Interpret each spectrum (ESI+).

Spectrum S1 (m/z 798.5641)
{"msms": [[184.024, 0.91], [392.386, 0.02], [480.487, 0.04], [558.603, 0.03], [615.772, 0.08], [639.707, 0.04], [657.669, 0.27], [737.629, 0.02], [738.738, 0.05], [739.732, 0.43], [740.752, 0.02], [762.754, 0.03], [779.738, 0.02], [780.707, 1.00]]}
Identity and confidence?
Ion formula probably C44H81NO9P+. Another ion of the same compound would help confirm this. Much of the strong signal is not assigned to this ion. RT 40.0 min.

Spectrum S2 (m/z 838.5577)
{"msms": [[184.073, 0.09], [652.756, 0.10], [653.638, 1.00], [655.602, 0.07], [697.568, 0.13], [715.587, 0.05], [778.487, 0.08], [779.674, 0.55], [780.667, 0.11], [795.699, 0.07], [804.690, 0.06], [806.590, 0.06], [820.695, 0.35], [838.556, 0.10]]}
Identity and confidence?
Ion formula probably C46H81NO10P+. Another ion of the same compound would help confirm this. Much of the strong signal is not assigned to this ion. RT 40.0 min.

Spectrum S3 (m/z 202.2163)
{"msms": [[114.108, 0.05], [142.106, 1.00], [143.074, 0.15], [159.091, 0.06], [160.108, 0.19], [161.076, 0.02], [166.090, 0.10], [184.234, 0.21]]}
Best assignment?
Ion formula probably C12H28NO+. Much of the strong signal is not assigned to this ion. RT 40.2 min.

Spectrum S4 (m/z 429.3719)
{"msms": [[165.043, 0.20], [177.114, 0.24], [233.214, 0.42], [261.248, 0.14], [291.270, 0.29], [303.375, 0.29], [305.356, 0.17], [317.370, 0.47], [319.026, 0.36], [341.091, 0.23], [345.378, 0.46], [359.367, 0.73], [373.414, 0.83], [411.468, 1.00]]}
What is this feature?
Composition C29H49O2+; not identified further. A better scan would help confirm this. Much of the strong signal is not assigned to this ion. RT 42.0 min.

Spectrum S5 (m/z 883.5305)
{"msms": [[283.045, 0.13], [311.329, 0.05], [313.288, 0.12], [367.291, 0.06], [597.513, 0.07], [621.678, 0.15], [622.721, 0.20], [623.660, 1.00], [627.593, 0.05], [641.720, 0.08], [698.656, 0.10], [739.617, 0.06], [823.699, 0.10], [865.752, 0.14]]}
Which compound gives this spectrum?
Ion formula probably C47H80O13P+. A better scan would help confirm this. Much of the strong signal is not assigned to this ion. RT 42.2 min.

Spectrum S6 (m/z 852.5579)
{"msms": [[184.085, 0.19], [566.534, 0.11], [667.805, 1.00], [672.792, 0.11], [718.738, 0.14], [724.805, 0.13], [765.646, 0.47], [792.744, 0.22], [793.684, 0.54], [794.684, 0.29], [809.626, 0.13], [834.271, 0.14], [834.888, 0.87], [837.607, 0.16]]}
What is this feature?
Ion formula probably C43H83NO13P+. Much of the strong signal is not assigned to this ion. RT 42.6 min.

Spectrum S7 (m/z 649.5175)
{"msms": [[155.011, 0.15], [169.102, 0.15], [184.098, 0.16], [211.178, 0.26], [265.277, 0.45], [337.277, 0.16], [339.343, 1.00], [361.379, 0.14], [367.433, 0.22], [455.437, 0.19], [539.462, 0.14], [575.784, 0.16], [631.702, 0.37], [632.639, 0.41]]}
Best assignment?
No confident formula. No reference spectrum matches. RT 43.3 min.

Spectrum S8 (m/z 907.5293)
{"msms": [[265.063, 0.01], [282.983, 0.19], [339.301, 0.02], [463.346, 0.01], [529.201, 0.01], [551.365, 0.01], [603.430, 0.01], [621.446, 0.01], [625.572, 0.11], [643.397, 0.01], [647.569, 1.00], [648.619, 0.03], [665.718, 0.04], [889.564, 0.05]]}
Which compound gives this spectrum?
C47H81NaO13P+; most likely C47H81O13P as [M+Na]+. No structure assigned. Likely class: Glycerophospholipids. A better scan would help confirm this. Estimated probability 0.91. RT 43.4 min.
Peak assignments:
625.572 = C46H73+

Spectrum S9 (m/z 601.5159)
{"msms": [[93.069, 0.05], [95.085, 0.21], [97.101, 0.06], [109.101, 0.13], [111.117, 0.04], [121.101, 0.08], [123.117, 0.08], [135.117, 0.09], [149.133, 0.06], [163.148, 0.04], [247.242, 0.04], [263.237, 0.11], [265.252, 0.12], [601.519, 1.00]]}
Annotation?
C39H69O4+; most likely C39H70O5 as [M+H-H2O]+. No structure assigned. Estimated probability 0.83. RT 43.5 min.
Peak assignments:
93.069 = C7H9+
95.085 = C7H11+
97.101 = C7H13+
109.101 = C8H13+
111.117 = C8H15+
121.101 = C9H13+
123.117 = C9H15+
135.117 = C10H15+
149.133 = C11H17+
163.148 = C12H19+
247.242 = C18H31+
263.237 = C18H31O+
265.252 = C18H33O+
601.519 = C39H69O4+ precursor

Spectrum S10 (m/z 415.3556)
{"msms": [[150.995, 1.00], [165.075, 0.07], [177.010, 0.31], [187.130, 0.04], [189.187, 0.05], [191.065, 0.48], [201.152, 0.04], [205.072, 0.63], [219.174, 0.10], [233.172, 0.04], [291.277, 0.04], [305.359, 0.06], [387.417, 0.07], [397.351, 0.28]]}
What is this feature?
Composition C28H47O2+; not identified further. A better scan would help confirm this. Much of the strong signal is not assigned to this ion. RT 43.5 min.

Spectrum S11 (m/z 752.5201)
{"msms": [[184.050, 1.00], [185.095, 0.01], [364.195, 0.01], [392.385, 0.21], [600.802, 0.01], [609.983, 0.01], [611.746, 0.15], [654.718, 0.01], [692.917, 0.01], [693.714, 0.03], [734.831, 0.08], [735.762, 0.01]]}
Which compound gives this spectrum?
Tentative formulas, best first: C40H76NNaO8P+, score 0.13. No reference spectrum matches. RT 44.5 min.

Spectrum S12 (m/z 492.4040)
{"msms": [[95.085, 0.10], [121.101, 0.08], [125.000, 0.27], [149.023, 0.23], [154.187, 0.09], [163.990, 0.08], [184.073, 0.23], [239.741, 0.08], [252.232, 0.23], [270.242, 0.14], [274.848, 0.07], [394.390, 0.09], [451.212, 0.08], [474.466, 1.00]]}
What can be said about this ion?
Ion formula probably C30H54NO4+. The call may need more than this one scan. RT 44.7 min.

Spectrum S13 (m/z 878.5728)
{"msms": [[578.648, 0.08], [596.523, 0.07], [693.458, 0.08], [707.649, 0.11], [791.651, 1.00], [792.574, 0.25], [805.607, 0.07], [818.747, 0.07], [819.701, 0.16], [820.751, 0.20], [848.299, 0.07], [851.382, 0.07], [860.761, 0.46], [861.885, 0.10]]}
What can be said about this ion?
Ion formula probably C45H85NO13P+. Much of the strong signal is not assigned to this ion. RT 44.9 min.

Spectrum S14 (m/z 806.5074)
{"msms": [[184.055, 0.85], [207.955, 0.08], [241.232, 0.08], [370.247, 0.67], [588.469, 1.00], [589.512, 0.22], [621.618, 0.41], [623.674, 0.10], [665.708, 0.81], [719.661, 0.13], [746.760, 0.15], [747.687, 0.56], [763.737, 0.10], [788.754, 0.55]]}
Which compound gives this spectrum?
Ion formula probably C48H69N3NaO6+. A better scan would help confirm this. RT 45.7 min.

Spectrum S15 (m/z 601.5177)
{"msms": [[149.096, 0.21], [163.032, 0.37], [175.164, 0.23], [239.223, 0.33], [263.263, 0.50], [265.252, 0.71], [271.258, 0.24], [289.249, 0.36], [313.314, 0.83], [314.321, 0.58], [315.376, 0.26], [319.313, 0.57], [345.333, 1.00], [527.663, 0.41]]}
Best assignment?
Ion formula probably C39H69O4+. Much of the strong signal is not assigned to this ion. RT 45.7 min.

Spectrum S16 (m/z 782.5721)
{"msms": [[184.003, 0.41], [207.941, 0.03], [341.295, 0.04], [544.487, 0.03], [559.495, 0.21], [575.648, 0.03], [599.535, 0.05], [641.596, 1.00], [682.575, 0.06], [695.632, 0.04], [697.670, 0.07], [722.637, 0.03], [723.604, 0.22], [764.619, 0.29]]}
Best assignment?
Ion formula probably C44H81NO8P+. A better scan would help confirm this. RT 45.9 min.

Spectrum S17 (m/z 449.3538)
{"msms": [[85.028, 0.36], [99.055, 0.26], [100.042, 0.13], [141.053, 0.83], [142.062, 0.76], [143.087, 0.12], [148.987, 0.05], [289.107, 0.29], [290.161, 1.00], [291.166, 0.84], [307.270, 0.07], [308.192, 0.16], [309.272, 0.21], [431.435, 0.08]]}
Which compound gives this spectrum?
Small ions: 99.055 C4H7N2O+, 85.028 C4H5O2+. No confident formula. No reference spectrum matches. RT 46.3 min.

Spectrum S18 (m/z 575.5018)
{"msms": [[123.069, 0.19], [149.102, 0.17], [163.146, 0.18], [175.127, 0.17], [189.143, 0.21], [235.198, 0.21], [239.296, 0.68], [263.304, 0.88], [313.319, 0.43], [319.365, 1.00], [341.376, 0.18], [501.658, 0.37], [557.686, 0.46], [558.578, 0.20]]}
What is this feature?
Composition C37H67O4+; not identified further. A better scan would help confirm this. Much of the strong signal is not assigned to this ion. RT 46.6 min.

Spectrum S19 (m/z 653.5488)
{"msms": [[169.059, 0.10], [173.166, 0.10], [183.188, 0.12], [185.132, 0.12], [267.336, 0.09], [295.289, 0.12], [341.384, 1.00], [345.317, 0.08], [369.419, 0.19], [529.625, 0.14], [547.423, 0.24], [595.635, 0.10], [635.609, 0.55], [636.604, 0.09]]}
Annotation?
Composition C43H73O4+; not identified further. A better scan would help confirm this. Much of the strong signal is not assigned to this ion. RT 47.6 min.

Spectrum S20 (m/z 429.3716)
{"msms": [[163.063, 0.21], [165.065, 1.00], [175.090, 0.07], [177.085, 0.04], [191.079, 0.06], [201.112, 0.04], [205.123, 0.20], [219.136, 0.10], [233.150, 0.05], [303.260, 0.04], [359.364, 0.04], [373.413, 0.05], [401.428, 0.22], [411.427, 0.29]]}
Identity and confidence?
Composition C29H49O2+; not identified further. A better scan would help confirm this. Much of the strong signal is not assigned to this ion. RT 48.1 min.

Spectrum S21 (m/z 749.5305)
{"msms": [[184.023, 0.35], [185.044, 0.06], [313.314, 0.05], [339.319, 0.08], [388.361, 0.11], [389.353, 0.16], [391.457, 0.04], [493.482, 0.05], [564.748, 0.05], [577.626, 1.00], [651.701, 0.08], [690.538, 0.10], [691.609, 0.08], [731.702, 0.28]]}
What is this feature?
Ion formula probably C40H78O10P+. Another ion of the same compound would help confirm this. Much of the strong signal is not assigned to this ion. RT 48.4 min.

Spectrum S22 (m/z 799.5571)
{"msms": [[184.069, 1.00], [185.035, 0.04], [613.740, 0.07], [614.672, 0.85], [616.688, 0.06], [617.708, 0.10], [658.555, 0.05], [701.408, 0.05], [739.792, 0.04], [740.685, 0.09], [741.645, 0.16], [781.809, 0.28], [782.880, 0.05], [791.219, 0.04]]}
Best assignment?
Ion formula probably C43H80N2O9P+. Much of the strong signal is not assigned to this ion. RT 48.4 min.

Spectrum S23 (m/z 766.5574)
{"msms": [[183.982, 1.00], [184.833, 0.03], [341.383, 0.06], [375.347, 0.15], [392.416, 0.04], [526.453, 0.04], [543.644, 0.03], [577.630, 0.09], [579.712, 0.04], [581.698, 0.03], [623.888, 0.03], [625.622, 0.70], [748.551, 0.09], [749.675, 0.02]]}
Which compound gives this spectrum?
Ion formula probably C40H81NO10P+. Much of the strong signal is not assigned to this ion. RT 48.8 min.

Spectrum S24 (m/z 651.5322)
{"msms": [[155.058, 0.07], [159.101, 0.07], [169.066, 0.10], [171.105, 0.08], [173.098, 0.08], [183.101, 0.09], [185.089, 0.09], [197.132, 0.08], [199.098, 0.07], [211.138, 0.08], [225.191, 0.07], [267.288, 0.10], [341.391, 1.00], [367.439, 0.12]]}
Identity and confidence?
Composition C43H71O4+; not identified further. A better scan would help confirm this. Much of the strong signal is not assigned to this ion. RT 49.0 min.

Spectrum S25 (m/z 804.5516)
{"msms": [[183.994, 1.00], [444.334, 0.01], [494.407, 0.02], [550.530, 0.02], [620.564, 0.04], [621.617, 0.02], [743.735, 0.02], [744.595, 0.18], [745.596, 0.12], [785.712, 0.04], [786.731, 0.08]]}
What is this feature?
Likely the lipid PC 38:7 (C46H78NO8P, [M+H]+). Estimated probability 0.84. RT 49.4 min.

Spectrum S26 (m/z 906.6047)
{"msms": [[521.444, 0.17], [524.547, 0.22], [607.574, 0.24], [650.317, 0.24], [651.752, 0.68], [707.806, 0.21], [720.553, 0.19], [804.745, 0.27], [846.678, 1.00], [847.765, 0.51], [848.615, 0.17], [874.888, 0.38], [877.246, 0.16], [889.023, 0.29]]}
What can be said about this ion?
Ion formula probably C47H89NO13P+. Much of the strong signal is not assigned to this ion. RT 50.4 min.

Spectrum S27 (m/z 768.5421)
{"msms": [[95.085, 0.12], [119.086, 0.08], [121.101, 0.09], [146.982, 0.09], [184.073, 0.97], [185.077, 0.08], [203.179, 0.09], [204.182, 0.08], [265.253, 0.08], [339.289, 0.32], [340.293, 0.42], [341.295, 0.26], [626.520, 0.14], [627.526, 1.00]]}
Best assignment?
Neutral losses: C2H8NO4P to 627.526. Small ions: 121.101 C9H13+, 119.086 C9H11+, 95.085 C7H11+. No confident formula. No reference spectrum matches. RT 54.0 min.

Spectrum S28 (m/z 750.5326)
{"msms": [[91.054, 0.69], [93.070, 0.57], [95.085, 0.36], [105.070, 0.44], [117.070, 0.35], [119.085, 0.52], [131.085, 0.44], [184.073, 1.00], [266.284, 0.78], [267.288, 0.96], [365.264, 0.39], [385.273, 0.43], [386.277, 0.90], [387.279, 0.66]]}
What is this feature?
Small ions: 131.085 C10H11+, 119.085 C9H11+, 117.070 C9H9+, 105.070 C8H9+, 95.085 C7H11+, 93.070 C7H9+, 91.054 C7H7+. Often a marker: 91.054 (benzyl or tropylium); isomers are possible. No confident formula. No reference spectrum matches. RT 54.6 min.

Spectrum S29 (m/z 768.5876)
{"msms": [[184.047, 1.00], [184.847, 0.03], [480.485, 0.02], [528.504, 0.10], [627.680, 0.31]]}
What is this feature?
Ion formula probably C44H83NO7P+. RT 56.1 min.

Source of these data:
Species: Papio anubis
Instrument: LTQ Orbitrap Velos (Thermo Scientific)
This injection: material: fetal cardiac tissue
Dataset: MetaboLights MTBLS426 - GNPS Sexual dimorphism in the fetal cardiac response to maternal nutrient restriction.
